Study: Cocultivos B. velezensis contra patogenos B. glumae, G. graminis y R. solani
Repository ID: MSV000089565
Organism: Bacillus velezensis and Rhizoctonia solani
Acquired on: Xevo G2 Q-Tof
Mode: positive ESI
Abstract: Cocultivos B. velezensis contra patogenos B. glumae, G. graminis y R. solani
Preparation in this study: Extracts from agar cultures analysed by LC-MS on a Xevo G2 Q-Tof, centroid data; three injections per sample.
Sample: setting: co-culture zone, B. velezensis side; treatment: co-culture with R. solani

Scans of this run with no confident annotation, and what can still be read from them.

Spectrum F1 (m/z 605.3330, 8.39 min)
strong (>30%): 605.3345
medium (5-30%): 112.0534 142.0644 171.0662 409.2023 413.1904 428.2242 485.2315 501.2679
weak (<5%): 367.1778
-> Not annotated.

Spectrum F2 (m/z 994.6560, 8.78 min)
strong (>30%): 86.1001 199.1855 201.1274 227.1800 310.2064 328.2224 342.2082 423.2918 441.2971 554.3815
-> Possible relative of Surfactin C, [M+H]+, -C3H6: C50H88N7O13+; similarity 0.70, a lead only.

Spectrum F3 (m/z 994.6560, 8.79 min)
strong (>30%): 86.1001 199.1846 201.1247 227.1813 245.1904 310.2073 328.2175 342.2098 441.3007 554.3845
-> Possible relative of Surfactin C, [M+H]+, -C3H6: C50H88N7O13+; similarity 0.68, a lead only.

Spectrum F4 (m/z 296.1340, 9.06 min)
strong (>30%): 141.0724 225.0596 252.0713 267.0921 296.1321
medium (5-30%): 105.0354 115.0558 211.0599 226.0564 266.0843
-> Small ions: 115.0558 C9H7+.

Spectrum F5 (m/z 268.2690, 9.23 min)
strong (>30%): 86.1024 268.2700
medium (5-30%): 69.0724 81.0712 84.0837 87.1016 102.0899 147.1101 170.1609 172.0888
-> No confident match or formula.

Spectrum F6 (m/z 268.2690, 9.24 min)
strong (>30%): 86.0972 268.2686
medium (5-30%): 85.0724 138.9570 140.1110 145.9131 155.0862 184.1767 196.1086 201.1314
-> Unassigned.

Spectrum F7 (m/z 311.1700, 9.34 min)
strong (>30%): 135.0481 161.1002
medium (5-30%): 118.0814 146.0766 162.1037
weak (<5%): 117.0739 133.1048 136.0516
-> Ranked ion formulas (unconfirmed): C17H27O3S+, score 0.44.

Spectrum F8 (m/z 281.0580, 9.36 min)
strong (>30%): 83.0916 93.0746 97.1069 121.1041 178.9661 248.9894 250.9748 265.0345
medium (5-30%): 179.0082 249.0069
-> No confident match or formula.

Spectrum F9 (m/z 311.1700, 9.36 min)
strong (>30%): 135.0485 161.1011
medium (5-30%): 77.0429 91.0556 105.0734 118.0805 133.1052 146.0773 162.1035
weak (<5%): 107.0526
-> Ranked ion formulas (unconfirmed): C17H27O3S+, score 0.41.

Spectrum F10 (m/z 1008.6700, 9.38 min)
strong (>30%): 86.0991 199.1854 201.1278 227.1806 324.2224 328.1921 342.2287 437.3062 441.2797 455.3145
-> [M+H]+ of C51H89N7O13; a weak lead is Surfactin A, CC(C)CCCCCCCC1CC(=O)NC(CCC(=O)O)C(=O)NC(CC(C)C)C(=O)NC(CC(C)C)C(=O)NC(C(C)C)C(=O)NC(CC(=O)O)C(=O)NC(CC(C)C)C(=O)NC(CC(C)C)C(=O)O1 or something close to it. A better scan would help confirm this.
Peaks:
201.1278: C12H15N3+•
227.1806: C17H23+
324.2224: C21H28N2O+•
328.1921: C20H26NO3+

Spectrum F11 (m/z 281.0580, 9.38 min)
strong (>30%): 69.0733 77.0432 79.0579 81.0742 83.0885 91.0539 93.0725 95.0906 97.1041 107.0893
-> Unknown.

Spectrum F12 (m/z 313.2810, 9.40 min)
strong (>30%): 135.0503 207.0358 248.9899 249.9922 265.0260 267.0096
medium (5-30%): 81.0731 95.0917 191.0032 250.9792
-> No confident match or formula.

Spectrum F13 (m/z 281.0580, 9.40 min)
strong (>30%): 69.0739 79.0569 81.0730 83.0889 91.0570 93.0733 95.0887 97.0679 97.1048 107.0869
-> Small ions: 107.0869 C8H11+.

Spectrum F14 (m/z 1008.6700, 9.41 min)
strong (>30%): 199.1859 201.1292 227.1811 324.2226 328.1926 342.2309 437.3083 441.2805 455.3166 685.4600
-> [M+H]+ of C51H89N7O13; a weak lead is Surfactin A, CC(C)CCCCCCCC1CC(=O)NC(CCC(=O)O)C(=O)NC(CC(C)C)C(=O)NC(CC(C)C)C(=O)NC(C(C)C)C(=O)NC(CC(=O)O)C(=O)NC(CC(C)C)C(=O)NC(CC(C)C)C(=O)O1 or something close to it. A better scan would help confirm this.
Peaks:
201.1292: C14H17O+
227.1811: C17H23+
324.2226: C21H28N2O+•
328.1926: C20H26NO3+
437.3083: C29H41O3+

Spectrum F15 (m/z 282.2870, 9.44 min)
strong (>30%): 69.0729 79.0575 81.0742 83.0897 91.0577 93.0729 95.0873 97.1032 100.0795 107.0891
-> No confident match or formula.
